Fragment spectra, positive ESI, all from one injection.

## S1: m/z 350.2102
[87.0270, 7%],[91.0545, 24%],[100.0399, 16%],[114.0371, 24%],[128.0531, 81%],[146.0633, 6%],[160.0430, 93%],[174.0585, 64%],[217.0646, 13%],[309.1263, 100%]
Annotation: Low-mass fragments fit 100.0399 C4H6NO2+, 91.0545 C7H7+. Commonly read as 91.0545 (benzyl or tropylium), though other structures fit. Eluted at 4.8 min.

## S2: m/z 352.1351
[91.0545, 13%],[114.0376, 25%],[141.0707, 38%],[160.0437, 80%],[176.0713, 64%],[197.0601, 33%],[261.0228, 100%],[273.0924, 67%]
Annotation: [M+NH4]+ of C16H18N2O4S; a weak lead is Penicillin G, CC1(C)SC2C(NC(=O)Cc3ccccc3)C(=O)N2C1C(=O)O or something close to it. Class: Peptidomimetics. Eluted at 5.8 min.
Ranked candidates: Penicillin G, CC1(C)SC2C(NC(=O)Cc3ccccc3)C(=O)N2C1C(=O)O as [M+NH4]+, p=0.62; Epicillin, CC1(C)SC2C(NC(=O)C(N)C3=CCC=CC3)C(=O)N2C1C(=O)O as [M+H]+, p=0.09; something else, p=0.29
Assigned peaks: m/z 273.0924 C14H15N3OS+•; m/z 176.0713 C10H10NO2+; m/z 160.0437 C6H10NO2S+; m/z 141.0707 C11H9+; m/z 114.0376 C5H8NS+; m/z 91.0545 C7H7+

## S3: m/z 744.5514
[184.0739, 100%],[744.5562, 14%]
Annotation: Ion C41H79NO8P+, likely [M+H]+ of C41H78NO8P; structure open. This scan alone may not settle the call. Eluted at 15.6 min.

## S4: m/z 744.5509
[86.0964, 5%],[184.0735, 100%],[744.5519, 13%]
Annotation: Ion C41H79NO8P+, likely [M+H]+ of C41H78NO8P; structure open. Class: Glycerophospholipids. Eluted at 15.9 min.
Assigned peaks: m/z 744.5519 precursor; m/z 86.0964 C5H12N+

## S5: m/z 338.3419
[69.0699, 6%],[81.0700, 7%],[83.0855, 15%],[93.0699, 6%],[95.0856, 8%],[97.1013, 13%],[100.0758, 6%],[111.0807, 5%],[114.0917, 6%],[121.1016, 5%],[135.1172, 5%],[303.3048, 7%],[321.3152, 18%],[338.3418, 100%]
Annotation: Ion C22H44NO+, likely [M+H]+ of C22H43NO; structure open. Class: Fatty Acyls. Eluted at 18.3 min.
Assigned peaks: m/z 338.3418 precursor; m/z 321.3152 C22H41O+ (loss of NH3); m/z 303.3048 C22H39+ (loss of H2O + NH3); m/z 135.1172 C10H15+; m/z 121.1016 C9H13+; m/z 114.0917 C6H12NO+; m/z 111.0807 C7H11O+; m/z 100.0758 C5H10NO+; m/z 97.1013 C7H13+; m/z 95.0856 C7H11+; m/z 93.0699 C7H9+; m/z 83.0855 C6H11+; m/z 81.0700 C6H9+; m/z 69.0699 C5H9+

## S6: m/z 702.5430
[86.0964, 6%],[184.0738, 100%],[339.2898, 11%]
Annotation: Ion formula probably C39H77NO7P+. Eluted at 18.8 min.
Assigned peaks: m/z 339.2898 C21H39O3+; m/z 86.0964 C5H12N+

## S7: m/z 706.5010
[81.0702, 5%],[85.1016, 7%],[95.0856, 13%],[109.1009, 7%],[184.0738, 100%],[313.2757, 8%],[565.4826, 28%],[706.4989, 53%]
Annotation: Ion formula probably C37H73NO9P+. Eluted at 18.9 min.
Assigned peaks: m/z 706.4989 precursor; m/z 565.4826 C35H65O5+; m/z 313.2757 C19H37O3+; m/z 109.1009 C8H13+; m/z 95.0856 C7H11+; m/z 85.1016 C6H13+; m/z 81.0702 C6H9+

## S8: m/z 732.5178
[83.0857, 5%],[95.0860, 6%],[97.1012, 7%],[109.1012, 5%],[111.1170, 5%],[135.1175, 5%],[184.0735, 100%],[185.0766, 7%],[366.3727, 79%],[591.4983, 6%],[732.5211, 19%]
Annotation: Ranked ion formulas (unconfirmed): C39H75NO9P+ 0.84. If right, neutral C39H74NO9P, [M+H]+. If C39H75NO9P+: fragment formulas: 591.4983 C37H67O5+, 366.3727 C24H48NO+, 135.1175 C10H15+, 111.1170 C8H15+, 109.1012 C8H13+, 97.1012 C7H13+, 95.0860 C7H11+, 83.0857 C6H11+. Eluted at 19.0 min.

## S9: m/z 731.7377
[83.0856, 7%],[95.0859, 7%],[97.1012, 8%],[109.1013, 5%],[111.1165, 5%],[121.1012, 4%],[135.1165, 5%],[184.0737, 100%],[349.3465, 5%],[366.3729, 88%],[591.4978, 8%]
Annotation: Possibly a dimer of the ion at 366.3729. Low-mass fragments fit 111.1165 C8H15+, 97.1012 C7H13+, 95.0859 C7H11+, 83.0856 C6H11+. Eluted at 19.0 min.

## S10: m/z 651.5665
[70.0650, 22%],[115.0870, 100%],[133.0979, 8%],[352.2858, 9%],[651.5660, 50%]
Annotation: [M+H]+ of C39H74N2O5; a weak lead is CCCCCCCCC=CCCCCCCCCCCCC(=O)OC(CCCCC)CCCCCC(=O)NC(CCCN)C(=O)O or something close to it. Class: Carboxylic acids and derivatives. Eluted at 19.1 min.
Assigned peaks: m/z 651.5660 precursor; m/z 352.2858 C21H38NO3+; m/z 133.0979 C5H13N2O2+; m/z 115.0870 C5H11N2O+; m/z 70.0650 C4H8N+

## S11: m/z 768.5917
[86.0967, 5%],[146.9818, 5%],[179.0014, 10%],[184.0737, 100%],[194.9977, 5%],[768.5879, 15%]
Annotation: Ion formula probably C44H83NO7P+. Class: Glycerophospholipids. Eluted at 19.3 min.
Assigned peaks: m/z 768.5879 precursor; m/z 86.0967 C5H12N+

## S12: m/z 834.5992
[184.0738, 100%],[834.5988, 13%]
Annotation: Likely the lipid PC 40:6 (C48H84NO8P, [M+H]+). Eluted at 19.7 min.

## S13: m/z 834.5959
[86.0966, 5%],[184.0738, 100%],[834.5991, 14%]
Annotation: Lipid PC 40:6 (C48H84NO8P, [M+H]+); chains and positions are not fixed. Eluted at 19.7 min.
Assigned peaks: m/z 834.5991 precursor; m/z 86.0966 C5H12N+

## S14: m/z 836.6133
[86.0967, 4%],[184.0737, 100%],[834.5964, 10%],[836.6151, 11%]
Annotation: Ion formula probably C48H87NO8P+. Eluted at 19.9 min.
Assigned peaks: m/z 836.6151 precursor; m/z 86.0967 C5H12N+

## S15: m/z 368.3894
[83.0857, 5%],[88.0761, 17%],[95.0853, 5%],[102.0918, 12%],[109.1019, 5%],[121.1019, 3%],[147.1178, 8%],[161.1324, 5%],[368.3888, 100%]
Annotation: [M+H]+ of C24H49NO; a weak lead is tetracosanamide, CCCCCCCCCCCCCCCCCCCCCCCC(N)=O or something close to it. Class: Fatty Acyls. Eluted at 20.2 min.
Ranked candidates for C24H49NO [M+H]+: tetracosanamide, CCCCCCCCCCCCCCCCCCCCCCCC(N)=O, p=0.60; something else, p=0.40
Assigned peaks: m/z 368.3888 precursor; m/z 121.1019 C9H13+; m/z 109.1019 C8H13+; m/z 102.0918 C5H12NO+; m/z 95.0853 C7H11+; m/z 88.0761 C4H10NO+; m/z 83.0857 C6H11+

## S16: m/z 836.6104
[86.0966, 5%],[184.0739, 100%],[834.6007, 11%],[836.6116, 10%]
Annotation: A weak lead: PC 40:6, C48H84NO8P, [M+H]+. The selected precursor is its M+2 isotope peak. Eluted at 20.5 min.

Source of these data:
Sample origin: Mus musculus
Acquired on: impact II
Preparation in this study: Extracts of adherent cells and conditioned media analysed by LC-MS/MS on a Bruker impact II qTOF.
Sample metadata: dose: MOI 200; treatment: exposed to B. thailandensis; time: 0 h post exposure; material: cells; strain: RAW264.7
Data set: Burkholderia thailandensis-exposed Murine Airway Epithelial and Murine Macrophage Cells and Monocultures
